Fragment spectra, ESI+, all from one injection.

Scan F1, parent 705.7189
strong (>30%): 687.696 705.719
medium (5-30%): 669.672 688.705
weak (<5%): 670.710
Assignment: Ion formula probably C46H93N2O2+. This scan alone may not settle the call. Much of the strong signal is not assigned to this ion. Retention 4156 s.

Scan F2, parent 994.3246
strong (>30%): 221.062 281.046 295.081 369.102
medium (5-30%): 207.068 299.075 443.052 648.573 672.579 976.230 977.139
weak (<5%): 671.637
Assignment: Likely siloxane background ion. This scan alone may not settle the call. Retention 4148 s.

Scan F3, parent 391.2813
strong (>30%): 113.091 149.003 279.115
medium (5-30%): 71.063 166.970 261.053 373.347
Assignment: Ion formula probably C22H40NaO4+. This scan alone may not settle the call. Much of the strong signal is not assigned to this ion. Retention 4145 s.

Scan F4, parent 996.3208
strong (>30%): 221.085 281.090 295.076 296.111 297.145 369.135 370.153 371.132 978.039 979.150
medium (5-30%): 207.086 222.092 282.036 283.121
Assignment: Likely siloxane background ion. This scan alone may not settle the call. Retention 4149 s.

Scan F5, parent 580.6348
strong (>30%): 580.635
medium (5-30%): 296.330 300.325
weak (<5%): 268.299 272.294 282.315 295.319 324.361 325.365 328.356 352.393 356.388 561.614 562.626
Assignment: C39H82NO+; most likely C39H81NO as [M+H]+. No structure assigned. Class: Organonitrogen compounds. Retention 4160 s.
Annotated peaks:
- 268.299: C18H38N+
- 272.294: C17H38NO+
- 282.315: C19H40N+
- 296.330: C20H42N+
- 300.325: C19H42NO+
- 324.361: C22H46N+
- 328.356: C21H46NO+
- 352.393: C24H50N+
- 356.388: C23H50NO+
- 562.626: C39H80N+ loss of H2O
- 580.635: C39H82NO+ (precursor)

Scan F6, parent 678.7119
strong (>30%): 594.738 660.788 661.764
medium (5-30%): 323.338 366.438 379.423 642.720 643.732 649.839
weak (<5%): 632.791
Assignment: Likely inorganic or metal-containing ion. Retention 4135 s.

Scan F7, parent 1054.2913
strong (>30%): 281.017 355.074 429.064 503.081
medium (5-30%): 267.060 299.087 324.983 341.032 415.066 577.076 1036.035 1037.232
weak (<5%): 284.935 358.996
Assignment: Likely siloxane background ion. This scan alone may not settle the call. Retention 4153 s.

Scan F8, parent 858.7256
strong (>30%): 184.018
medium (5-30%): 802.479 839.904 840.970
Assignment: Ion formula C50H101NO7P+; adduct and structure open. This scan alone may not settle the call. Much of the strong signal is not assigned to this ion. Retention 4159 s.

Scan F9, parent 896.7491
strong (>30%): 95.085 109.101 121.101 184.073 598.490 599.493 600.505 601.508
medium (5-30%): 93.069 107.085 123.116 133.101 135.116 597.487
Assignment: Small ions: 135.116 C10H15+, 133.101 C10H13+, 123.116 C9H15+, 121.101 C9H13+, 109.101 C8H13+, 107.085 C8H11+, 95.085 C7H11+, 93.069 C7H9+. Formula: undetermined. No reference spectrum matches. Retention 4171 s.

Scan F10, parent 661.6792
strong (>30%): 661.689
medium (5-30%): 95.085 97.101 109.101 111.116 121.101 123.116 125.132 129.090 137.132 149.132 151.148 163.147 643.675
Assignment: Formula candidates: C45H89O2+ (score 0.57, explains 100%). Top candidate: [M+H]+ of C45H88O2. Under C45H89O2+: main product ions: 643.675 C45H87O+, 163.147 C12H19+, 151.148 C11H19+, 149.132 C11H17+, 137.132 C10H17+, 129.090 C7H13O2+, 125.132 C9H17+, 123.116 C9H15+, 121.101 C9H13+, 111.116 C8H15+, 109.101 C8H13+, 97.101 C7H13+, 95.085 C7H11+. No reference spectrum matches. Retention 4141 s.

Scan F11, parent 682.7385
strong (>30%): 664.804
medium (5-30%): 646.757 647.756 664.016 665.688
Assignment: Likely inorganic or metal-containing ion. Retention 4155 s.

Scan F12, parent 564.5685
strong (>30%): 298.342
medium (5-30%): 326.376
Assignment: Ion formula probably C37H74NO2+. This scan alone may not settle the call. Much of the strong signal is not assigned to this ion. Retention 4168 s.

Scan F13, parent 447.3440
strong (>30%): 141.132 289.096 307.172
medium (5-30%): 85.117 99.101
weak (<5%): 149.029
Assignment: Ion formula probably C28H47O4+. This scan alone may not settle the call. Much of the strong signal is not assigned to this ion. Retention 4167 s.

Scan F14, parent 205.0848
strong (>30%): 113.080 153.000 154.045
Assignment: Ion formula probably C12H13O3+. This scan alone may not settle the call. Retention 4174 s.

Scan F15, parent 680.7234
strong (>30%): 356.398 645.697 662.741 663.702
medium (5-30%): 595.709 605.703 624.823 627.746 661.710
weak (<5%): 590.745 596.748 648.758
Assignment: Ion formula probably C45H94NO2+. Retention 4151 s.

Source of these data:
Source: Homo sapiens
Acquired on: LTQ Orbitrap Velos
Time: 48 h
Method: lipidomics, positive mode, HSS T3 column, LTQ Orbitrap Velos
Material: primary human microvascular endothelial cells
Extract: MPLEx chloroform phase (lipids)
Treatment: icMERS-CoV infection
Title: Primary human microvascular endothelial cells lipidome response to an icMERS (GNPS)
